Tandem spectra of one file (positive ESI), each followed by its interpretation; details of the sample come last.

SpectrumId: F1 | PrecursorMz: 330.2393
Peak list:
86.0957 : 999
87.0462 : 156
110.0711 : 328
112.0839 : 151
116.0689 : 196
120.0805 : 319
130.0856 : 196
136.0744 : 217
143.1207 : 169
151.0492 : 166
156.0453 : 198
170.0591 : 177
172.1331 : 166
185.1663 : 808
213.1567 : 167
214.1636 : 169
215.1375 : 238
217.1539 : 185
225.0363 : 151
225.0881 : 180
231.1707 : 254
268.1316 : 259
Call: Tentative composition C16H32N3O4+. This scan alone may not settle the call. It comes off at 165 s.

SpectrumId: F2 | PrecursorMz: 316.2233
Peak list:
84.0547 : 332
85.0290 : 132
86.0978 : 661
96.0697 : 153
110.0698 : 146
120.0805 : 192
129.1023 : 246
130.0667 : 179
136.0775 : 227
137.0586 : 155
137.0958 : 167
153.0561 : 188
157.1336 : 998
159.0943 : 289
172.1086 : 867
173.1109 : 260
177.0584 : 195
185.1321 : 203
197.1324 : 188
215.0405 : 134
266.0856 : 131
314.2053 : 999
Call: Tentative composition C15H30N3O4+. The call may need more than this one scan. It comes off at 186 s.

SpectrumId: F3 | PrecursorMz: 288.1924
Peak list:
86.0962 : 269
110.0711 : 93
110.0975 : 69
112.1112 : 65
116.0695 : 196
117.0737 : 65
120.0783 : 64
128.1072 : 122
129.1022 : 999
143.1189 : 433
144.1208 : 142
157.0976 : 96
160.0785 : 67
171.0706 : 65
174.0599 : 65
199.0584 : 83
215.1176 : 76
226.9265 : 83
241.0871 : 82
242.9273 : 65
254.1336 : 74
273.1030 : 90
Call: Tentative composition C13H26N3O4+. (p = 0.56). It comes off at 140 s.
Peak formulas, by exact mass: m/z 157.0976 C7H13N2O2+ | m/z 143.1189 C7H15N2O+ | m/z 129.1022 C6H13N2O+ | m/z 128.1072 C7H14NO+ | m/z 116.0695 C5H10NO2+ | m/z 112.1112 C7H14N+ | m/z 110.0975 C7H12N+ | m/z 110.0711 C5H8N3+ | m/z 86.0962 C5H12N+
Candidates for C13H25N3O4 [M+H]+, with the chance of each: Gly-Ile-Val, CCC(C)C(NC(=O)CN)C(=O)NC(C(=O)O)C(C)C: 10% | Gly-Val-Ile, CCC(C)C(NC(=O)C(NC(=O)CN)C(C)C)C(=O)O: 5% | Gly-Leu-Val, CC(C)CC(NC(=O)CN)C(=O)NC(C(=O)O)C(C)C: 3% | something else: 82%

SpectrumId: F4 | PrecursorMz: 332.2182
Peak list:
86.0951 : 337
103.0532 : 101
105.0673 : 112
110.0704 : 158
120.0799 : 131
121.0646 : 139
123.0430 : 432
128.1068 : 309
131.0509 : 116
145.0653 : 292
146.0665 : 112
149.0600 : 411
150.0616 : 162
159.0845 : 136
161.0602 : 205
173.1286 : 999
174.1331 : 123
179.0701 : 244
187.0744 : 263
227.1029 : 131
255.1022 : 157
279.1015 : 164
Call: Tentative composition C15H30N3O5+. (p = 0.66). It comes off at 178 s.
Peak formulas, by exact mass: m/z 179.0701 C10H11O3+ | m/z 173.1286 C8H17N2O2+ | m/z 161.0602 C10H9O2+ | m/z 149.0600 C9H9O2+ | m/z 145.0653 C10H9O+ | m/z 128.1068 C7H14NO+ | m/z 123.0430 C7H7O2+ | m/z 121.0646 C8H9O+ | m/z 120.0799 C8H10N+ | m/z 110.0704 C5H8N3+ | m/z 103.0532 C8H7+ | m/z 86.0951 C5H12N+
Candidates for C15H29N3O5 [M+H]+, with the chance of each: Marimastat, CNC(=O)C(NC(=O)C(CC(C)C)C(O)C(=O)NO)C(C)(C)C: 11% | Ser-Leu-Leu, CC(C)CC(NC(=O)C(CC(C)C)NC(=O)C(N)CO)C(=O)O: 4% | Ser-Ile-Leu, CCC(C)C(NC(=O)C(N)CO)C(=O)NC(CC(C)C)C(=O)O: 4% | Ser-Ile-Ile, CCC(C)C(NC(=O)C(NC(=O)C(N)CO)C(C)CC)C(=O)O: 3% | something else: 78%

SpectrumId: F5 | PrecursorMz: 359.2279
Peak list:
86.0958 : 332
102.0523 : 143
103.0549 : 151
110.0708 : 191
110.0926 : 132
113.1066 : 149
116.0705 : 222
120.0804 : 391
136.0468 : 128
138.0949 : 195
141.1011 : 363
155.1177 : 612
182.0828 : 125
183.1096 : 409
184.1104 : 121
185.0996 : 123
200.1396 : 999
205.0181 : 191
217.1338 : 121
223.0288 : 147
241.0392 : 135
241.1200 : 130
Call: Likely formula C16H30N4O5 ([M+H]+, ion C16H31N4O5+). Class: Polypeptides. This scan alone may not settle the call. (p = 0.88). It comes off at 171 s.
Peak formulas, by exact mass: m/z 217.1338 C13H17N2O+ | m/z 200.1396 C9H18N3O2+ | m/z 183.1096 C4H15N4O4+ | m/z 155.1177 C8H15N2O+ | m/z 141.1011 C7H13N2O+ | m/z 120.0804 C8H10N+ | m/z 116.0705 C5H10NO2+ | m/z 113.1066 C6H13N2+ | m/z 110.0708 C5H8N3+ | m/z 103.0549 C8H7+ | m/z 86.0958 C5H12N+
Candidates for C16H30N4O5 [M+H]+, with the chance of each: Asn-Leu-Leu, CC(C)CC(NC(=O)C(CC(C)C)NC(=O)C(N)CC(N)=O)C(=O)O: 24% | something else: 76%

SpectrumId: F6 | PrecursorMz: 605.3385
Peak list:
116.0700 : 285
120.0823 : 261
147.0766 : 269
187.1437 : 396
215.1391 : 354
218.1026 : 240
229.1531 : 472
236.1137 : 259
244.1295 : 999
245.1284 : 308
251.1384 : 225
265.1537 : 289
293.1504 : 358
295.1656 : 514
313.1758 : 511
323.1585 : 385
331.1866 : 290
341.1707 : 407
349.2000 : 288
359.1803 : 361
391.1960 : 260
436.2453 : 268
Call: Tentative composition C27H49N4O11+. (p = 0.65). It comes off at 191 s.
Peak formulas, by exact mass: m/z 391.1960 C18H31O9+ | m/z 359.1803 C16H27N2O7+ | m/z 349.2000 C20H29O5+ | m/z 341.1707 C16H25N2O6+ | m/z 331.1866 C15H27N2O6+ | m/z 313.1758 C15H25N2O5+ | m/z 295.1656 C15H23N2O4+ | m/z 293.1504 C15H21N2O4+ | m/z 265.1537 C14H21N2O3+ | m/z 251.1384 C13H19N2O3+ | m/z 245.1284 C14H17N2O2+ | m/z 244.1295 C10H18N3O4+ | m/z 236.1137 C9H18NO6+ | m/z 229.1531 C11H21N2O3+ | m/z 218.1026 C9H16NO5+ | m/z 215.1391 C10H19N2O3+ | m/z 187.1437 C9H19N2O2+ | m/z 147.0766 C5H11N2O3+ | m/z 116.0700 C5H10NO2+

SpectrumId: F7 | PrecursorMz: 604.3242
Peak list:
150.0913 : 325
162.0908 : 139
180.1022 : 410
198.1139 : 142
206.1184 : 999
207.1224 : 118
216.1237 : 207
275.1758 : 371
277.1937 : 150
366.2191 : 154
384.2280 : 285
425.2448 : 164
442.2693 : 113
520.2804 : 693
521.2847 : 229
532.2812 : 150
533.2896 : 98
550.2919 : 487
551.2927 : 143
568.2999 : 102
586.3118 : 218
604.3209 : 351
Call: Losses from the precursor: H2O to 586.3118, 2 H2O to 568.2999, 3 H2O to 550.2919, C6H10O5 to 442.2693. Ranked ion formulas (unconfirmed): C29H51NO10P+ 0.61; C34H47NNaO7+ 0.12. The first would be C29H50NO10P as [M+H]+. Assuming C29H51NO10P+: fragments: 586.3118 C29H49NO9P+, 568.2999 C29H47NO8P+, 550.2919 C29H45NO7P+, 532.2812 C29H43NO6P+, 520.2804 C28H43NO6P+, 442.2693 C23H41NO5P+, 425.2448 C23H38O5P+, 384.2280 C20H35NO4P+, 366.2191 C20H33NO3P+, 275.1758 C14H28O3P+, 216.1237 C10H18NO4+, 206.1184 C12H16NO2+, 198.1139 C10H16NO3+, 180.1022 C10H14NO2+, 162.0908 C10H12NO+, 150.0913 C9H12NO+. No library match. It comes off at 184 s.

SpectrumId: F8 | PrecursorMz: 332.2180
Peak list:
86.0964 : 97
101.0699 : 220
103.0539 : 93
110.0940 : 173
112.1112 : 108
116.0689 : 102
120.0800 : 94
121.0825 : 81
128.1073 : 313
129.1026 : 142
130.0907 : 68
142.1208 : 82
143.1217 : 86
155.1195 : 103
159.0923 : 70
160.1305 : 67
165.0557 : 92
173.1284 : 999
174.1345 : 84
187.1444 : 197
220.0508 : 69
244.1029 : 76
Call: Tentative composition C15H30N3O5+. This scan alone may not settle the call. (p = 0.79). It comes off at 139 s.
Peak formulas, by exact mass: m/z 187.1444 C9H19N2O2+ | m/z 173.1284 C8H17N2O2+ | m/z 165.0557 C9H9O3+ | m/z 159.0923 C10H11N2+ | m/z 129.1026 C6H13N2O+ | m/z 128.1073 C7H14NO+ | m/z 120.0800 C8H10N+ | m/z 112.1112 C7H14N+ | m/z 103.0539 C8H7+ | m/z 101.0699 C4H9N2O+ | m/z 86.0964 C5H12N+
Candidates for C15H29N3O5 [M+H]+, with the chance of each: Thr-Val-Leu, CC(C)CC(NC(=O)C(NC(=O)C(N)C(C)O)C(C)C)C(=O)O: 7% | Ser-Leu-Leu, CC(C)CC(NC(=O)C(CC(C)C)NC(=O)C(N)CO)C(=O)O: 7% | Ser-Ile-Ile, CCC(C)C(NC(=O)C(NC(=O)C(N)CO)C(C)CC)C(=O)O: 6% | Ser-Ile-Leu, CCC(C)C(NC(=O)C(N)CO)C(=O)NC(CC(C)C)C(=O)O: 5% | Ser-Leu-Ile, CCC(C)C(NC(=O)C(CC(C)C)NC(=O)C(N)CO)C(=O)O: 3% | something else: 72%

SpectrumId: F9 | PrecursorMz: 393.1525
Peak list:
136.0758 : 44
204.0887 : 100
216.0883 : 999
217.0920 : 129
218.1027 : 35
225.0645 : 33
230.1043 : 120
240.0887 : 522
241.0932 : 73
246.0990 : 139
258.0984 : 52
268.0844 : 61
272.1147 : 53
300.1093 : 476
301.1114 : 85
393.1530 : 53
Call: [M+H]+ of C16H20N6O6; best candidate, uncertain: COC(=O)NC(C(=O)OC)C(O)Cc1c(C)nc2n(C)c3nc[nH]c3c(=O)n12. Class: Carboxylic acids and derivatives. (p = 0.65). It comes off at 166 s.
Peak formulas, by exact mass: m/z 393.1530 precursor | m/z 300.1093 C14H14N5O3+ (C2H7NO3 lost) | m/z 240.0887 C12H10N5O+ | m/z 230.1043 C11H12N5O+ | m/z 204.0887 C9H10N5O+ | m/z 136.0758 C8H10NO+
Candidates for C16H20N6O6 [M+H]+, with the chance of each: COC(=O)NC(C(=O)OC)C(O)Cc1c(C)nc2n(C)c3nc[nH]c3c(=O)n12: 65% | COC(=O)NC(CC(O)c1c(C)nc2n(C)c3nc[nH]c3c(=O)n12)C(=O)OC (in silico): 3% | something else: 32%

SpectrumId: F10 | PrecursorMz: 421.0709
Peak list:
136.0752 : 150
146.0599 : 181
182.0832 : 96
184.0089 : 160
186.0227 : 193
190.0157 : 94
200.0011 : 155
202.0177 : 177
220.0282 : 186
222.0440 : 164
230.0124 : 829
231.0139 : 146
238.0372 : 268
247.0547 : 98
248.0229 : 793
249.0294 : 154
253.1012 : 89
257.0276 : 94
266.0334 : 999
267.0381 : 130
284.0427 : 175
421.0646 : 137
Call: Ranked ion formulas (unconfirmed): C18H17N2O8S+ 0.16. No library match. It comes off at 156 s.

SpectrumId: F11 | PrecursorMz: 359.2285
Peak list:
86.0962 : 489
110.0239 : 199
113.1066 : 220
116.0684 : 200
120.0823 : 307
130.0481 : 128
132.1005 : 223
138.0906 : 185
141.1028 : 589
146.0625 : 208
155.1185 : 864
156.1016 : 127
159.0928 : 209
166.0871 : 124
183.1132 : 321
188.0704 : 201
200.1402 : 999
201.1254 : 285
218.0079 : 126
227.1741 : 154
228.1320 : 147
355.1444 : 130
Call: Tentatively Asn-Ile-Leu, CCC(C)C(NC(=O)C(N)CC(N)=O)C(=O)NC(CC(C)C)C(=O)O or a related isomer (C16H30N4O5, [M+H]+). Class: Polypeptides. (p = 0.52). It comes off at 178 s.
Peak formulas, by exact mass: m/z 227.1741 C12H23N2O2+ | m/z 200.1402 C9H18N3O2+ | m/z 188.0704 C11H10NO2+ | m/z 183.1132 C9H15N2O2+ | m/z 166.0871 C9H12NO2+ | m/z 159.0928 C10H11N2+ | m/z 156.1016 C8H14NO2+ | m/z 155.1185 C8H15N2O+ | m/z 141.1028 C7H13N2O+ | m/z 138.0906 C8H12NO+ | m/z 113.1066 C6H13N2+ | m/z 110.0239 C5H4NO2+ | m/z 86.0962 C5H12N+

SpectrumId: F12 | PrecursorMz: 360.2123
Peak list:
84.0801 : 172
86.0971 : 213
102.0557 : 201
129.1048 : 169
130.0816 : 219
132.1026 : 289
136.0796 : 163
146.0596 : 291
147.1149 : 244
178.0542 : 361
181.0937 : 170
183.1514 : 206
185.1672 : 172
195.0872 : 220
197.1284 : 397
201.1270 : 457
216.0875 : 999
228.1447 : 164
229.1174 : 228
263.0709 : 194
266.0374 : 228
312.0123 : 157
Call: Likely formula C16H29N3O6 ([M+H]+, ion C16H30N3O6+). This scan alone may not settle the call. (p = 0.83). It comes off at 158 s.
Peak formulas, by exact mass: m/z 229.1174 C10H17N2O4+ | m/z 216.0875 C9H14NO5+ | m/z 201.1270 C14H17O+ | m/z 197.1284 C10H17N2O2+ | m/z 195.0872 C7H15O6+ | m/z 146.0596 C9H8NO+ | m/z 132.1026 C6H14NO2+ | m/z 102.0557 C4H8NO2+ | m/z 86.0971 C5H12N+ | m/z 84.0801 C5H10N+

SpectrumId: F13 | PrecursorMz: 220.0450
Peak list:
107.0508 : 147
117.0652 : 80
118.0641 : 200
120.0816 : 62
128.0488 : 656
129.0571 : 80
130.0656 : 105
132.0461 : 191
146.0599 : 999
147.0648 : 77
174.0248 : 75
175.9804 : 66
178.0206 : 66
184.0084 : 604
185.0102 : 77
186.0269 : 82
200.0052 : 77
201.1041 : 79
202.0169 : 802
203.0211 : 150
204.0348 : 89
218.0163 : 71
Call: Fragments with one fitting formula: 130.0656 C9H8N+. No confident formula. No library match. It comes off at 155 s.

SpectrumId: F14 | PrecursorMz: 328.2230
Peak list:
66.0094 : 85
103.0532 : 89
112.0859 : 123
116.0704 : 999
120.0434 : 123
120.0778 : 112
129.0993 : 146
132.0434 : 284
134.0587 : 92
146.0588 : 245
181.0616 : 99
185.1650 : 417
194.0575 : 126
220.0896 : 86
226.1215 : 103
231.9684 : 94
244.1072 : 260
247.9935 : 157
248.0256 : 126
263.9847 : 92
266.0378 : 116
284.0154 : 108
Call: Tentative composition C16H30N3O4+. (p = 0.54). It comes off at 146 s.
Peak formulas, by exact mass: m/z 185.1650 C10H21N2O+ | m/z 146.0588 C9H8NO+ | m/z 134.0587 C8H8NO+ | m/z 132.0434 C8H6NO+ | m/z 120.0434 C7H6NO+ | m/z 116.0704 C5H10NO2+ | m/z 112.0859 C5H10N3+ | m/z 103.0532 C8H7+
Candidates for C16H29N3O4 [M+H]+, with the chance of each: Ile-Val-Pro, CCC(C)C(N)C(=O)NC(C(=O)N1CCCC1C(=O)O)C(C)C: 16% | Leu-Val-Pro, CC(C)CC(N)C(=O)NC(C(=O)N1CCCC1C(=O)O)C(C)C: 9% | Val-Leu-Pro, CC(C)CC(NC(=O)C(N)C(C)C)C(=O)N1CCCC1C(=O)O: 8% | Val-Ile-Pro, CCC(C)C(NC(=O)C(N)C(C)C)C(=O)N1CCCC1C(=O)O: 6% | something else: 61%

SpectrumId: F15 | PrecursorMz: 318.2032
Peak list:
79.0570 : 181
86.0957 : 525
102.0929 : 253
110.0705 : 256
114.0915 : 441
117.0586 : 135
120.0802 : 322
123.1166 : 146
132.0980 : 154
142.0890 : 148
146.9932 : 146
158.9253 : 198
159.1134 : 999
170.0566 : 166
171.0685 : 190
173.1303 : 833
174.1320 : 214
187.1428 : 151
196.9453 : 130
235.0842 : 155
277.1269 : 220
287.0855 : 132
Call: Tentative composition C14H28N3O5+. This scan alone may not settle the call. Much of the strong signal is not assigned to this ion. It comes off at 139 s.

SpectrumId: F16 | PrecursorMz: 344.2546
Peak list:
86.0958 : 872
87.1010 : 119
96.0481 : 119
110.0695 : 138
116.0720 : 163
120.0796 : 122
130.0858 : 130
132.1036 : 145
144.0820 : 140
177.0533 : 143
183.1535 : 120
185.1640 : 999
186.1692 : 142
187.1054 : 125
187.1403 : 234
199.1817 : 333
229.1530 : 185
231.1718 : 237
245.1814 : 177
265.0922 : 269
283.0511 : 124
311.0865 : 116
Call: Tentative composition C17H34N3O4+. (p = 0.52). It comes off at 187 s.
Peak formulas, by exact mass: m/z 231.1718 C11H23N2O3+ | m/z 229.1530 C11H21N2O3+ | m/z 199.1817 C11H23N2O+ | m/z 185.1640 C10H21N2O+ | m/z 144.0820 C10H10N+ | m/z 130.0858 C6H12NO2+ | m/z 120.0796 C8H10N+ | m/z 86.0958 C5H12N+
Candidates for C17H33N3O4 [M+H]+, with the chance of each: Val-Ile-Ile, CCC(C)C(NC(=O)C(NC(=O)C(N)C(C)C)C(C)CC)C(=O)O: 7% | Ile-Ile-Val, CCC(C)C(N)C(=O)NC(C(=O)NC(C(=O)O)C(C)C)C(C)CC: 5% | Leu-Val-Ile, CCC(C)C(NC(=O)C(NC(=O)C(N)CC(C)C)C(C)C)C(=O)O: 5% | Ile-Val-Ile, CCC(C)C(N)C(=O)NC(C(=O)NC(C(=O)O)C(C)CC)C(C)C: 4% | Ile-Val-Leu, CCC(C)C(N)C(=O)NC(C(=O)NC(CC(C)C)C(=O)O)C(C)C: 4% | something else: 75%

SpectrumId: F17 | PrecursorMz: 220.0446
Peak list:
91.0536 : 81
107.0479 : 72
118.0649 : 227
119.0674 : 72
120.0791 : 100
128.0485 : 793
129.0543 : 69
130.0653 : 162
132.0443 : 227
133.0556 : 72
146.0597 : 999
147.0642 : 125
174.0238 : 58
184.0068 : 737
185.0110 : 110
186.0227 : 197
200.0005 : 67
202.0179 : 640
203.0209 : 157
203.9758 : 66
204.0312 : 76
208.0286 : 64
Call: Tentative composition C11H10NO2S+. This scan alone may not settle the call. (p = 0.75). It comes off at 153 s.
Peak formulas, by exact mass: m/z 146.0597 C9H8NO+ (C2H2OS lost) | m/z 132.0443 C8H6NO+ (C3H4OS lost) | m/z 130.0653 C9H8N+ (C2H2O2S lost) | m/z 128.0485 C9H6N+ (C2H4O2S lost) | m/z 118.0649 C8H8N+ | m/z 107.0479 C7H7O+ | m/z 91.0536 C7H7+

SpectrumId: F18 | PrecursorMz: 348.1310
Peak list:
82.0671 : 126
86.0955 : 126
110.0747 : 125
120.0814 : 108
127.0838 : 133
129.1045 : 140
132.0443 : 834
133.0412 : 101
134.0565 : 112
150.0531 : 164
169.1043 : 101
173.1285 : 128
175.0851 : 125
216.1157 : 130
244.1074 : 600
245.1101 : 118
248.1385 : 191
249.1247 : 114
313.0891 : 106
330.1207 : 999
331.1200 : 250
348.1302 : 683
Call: Losses from the precursor: H2O to 330.1207. Fragments with one fitting formula: 120.0814 C8H10N+, 86.0955 C5H12N+. No confident formula. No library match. It comes off at 143 s.

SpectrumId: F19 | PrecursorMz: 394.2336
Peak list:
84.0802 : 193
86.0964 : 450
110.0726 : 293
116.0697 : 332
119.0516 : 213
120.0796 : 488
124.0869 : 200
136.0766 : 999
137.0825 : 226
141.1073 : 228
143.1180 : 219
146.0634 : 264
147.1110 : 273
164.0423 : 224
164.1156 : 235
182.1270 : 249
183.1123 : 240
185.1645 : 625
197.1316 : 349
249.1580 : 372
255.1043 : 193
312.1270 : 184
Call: Tentative composition C20H32N3O5+. The call may need more than this one scan. (p = 0.51). It comes off at 161 s.
Peak formulas, by exact mass: m/z 249.1580 C14H21N2O2+ | m/z 197.1316 C15H17+ | m/z 185.1645 C10H21N2O+ | m/z 183.1123 C9H15N2O2+ | m/z 143.1180 C7H15N2O+ | m/z 136.0766 C8H10NO+ | m/z 124.0869 C6H10N3+ | m/z 120.0796 C8H10N+ | m/z 116.0697 C5H10NO2+ | m/z 86.0964 C5H12N+ | m/z 84.0802 C5H10N+

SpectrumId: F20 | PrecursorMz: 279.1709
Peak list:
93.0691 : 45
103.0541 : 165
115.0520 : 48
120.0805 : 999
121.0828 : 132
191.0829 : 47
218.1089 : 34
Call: Tentatively 2-[[(2S)-2-amino-3-phenylpropanoyl]amino]hexanoic acid, CCCCC(NC(=O)C(N)Cc1ccccc1)C(=O)O or a related isomer (C15H22N2O3, [M+H]+). Class: Carboxylic acids and derivatives. (p = 0.52). It comes off at 181 s.
Peak formulas, by exact mass: m/z 191.0829 C10H11N2O2+ (C5H12O lost) | m/z 120.0805 C8H10N+ | m/z 103.0541 C8H7+ | m/z 93.0691 C7H9+

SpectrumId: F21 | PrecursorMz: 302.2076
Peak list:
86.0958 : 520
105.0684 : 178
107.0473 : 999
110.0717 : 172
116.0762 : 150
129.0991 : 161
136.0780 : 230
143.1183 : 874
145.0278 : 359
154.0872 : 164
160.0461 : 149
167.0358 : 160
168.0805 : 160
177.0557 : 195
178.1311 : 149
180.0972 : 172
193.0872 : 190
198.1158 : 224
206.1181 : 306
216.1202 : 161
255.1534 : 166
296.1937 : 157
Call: Tentative composition C14H28N3O4+. This scan alone may not settle the call. (p = 0.71). It comes off at 187 s.
Peak formulas, by exact mass: m/z 206.1181 C12H16NO2+ (C2H12N2O2 lost) | m/z 180.0972 C5H14N3O4+ | m/z 154.0872 C8H12NO2+ | m/z 145.0278 C9H5O2+ | m/z 143.1183 C7H15N2O+ | m/z 110.0717 C5H8N3+ | m/z 86.0958 C5H12N+
Candidates for C14H27N3O4 [M+H]+, with the chance of each: Gly-Leu-Ile, CCC(C)C(NC(=O)C(CC(C)C)NC(=O)CN)C(=O)O: 10% | Gly-Ile-Ile, CCC(C)C(NC(=O)C(NC(=O)CN)C(C)CC)C(=O)O: 9% | Val-Ala-Ile, CCC(C)C(NC(=O)C(C)NC(=O)C(N)C(C)C)C(=O)O: 8% | Gly-Ile-Leu, CCC(C)C(NC(=O)CN)C(=O)NC(CC(C)C)C(=O)O: 5% | Ala-Val-Ile, CCC(C)C(NC(=O)C(NC(=O)C(C)N)C(C)C)C(=O)O: 4% | something else: 64%

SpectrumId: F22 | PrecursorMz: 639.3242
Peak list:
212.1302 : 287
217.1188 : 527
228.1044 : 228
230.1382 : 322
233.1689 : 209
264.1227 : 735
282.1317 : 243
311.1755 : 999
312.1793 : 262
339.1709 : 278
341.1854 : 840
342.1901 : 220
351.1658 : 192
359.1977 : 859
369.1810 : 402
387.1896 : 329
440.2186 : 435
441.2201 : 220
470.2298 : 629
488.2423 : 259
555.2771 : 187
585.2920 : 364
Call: Likely formula C30H46N4O11 ([M+H]+, ion C30H47N4O11+). (p = 0.89). It comes off at 186 s.
Peak formulas, by exact mass: m/z 585.2920 C30H41N4O8+ (3 H2O lost) | m/z 369.1810 C21H25N2O4+ | m/z 359.1977 C20H27N2O4+ | m/z 341.1854 C20H25N2O3+ | m/z 339.1709 C20H23N2O3+ | m/z 311.1755 C19H23N2O2+ | m/z 264.1227 C14H18NO4+ | m/z 230.1382 C11H20NO4+ | m/z 217.1188 C9H17N2O4+
Candidates for C30H46N4O11 [M+H]+, with the chance of each: CC(C)CC(NC(=O)C(Cc1ccccc1)NCC(=O)C(O)C(O)C(O)CO)C(=O)NC(C(=O)N1CCCC1C(=O)O)C(C)O (in silico): 15% | something else: 85%

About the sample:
Source: Mus musculus
Acquired on: maXis
Treatment: pHMO in drinking water
Time: day after treatment: d15
Treatment stage: Post-treatment
Material: feces
Method: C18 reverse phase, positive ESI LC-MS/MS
Tags: Metabolomics
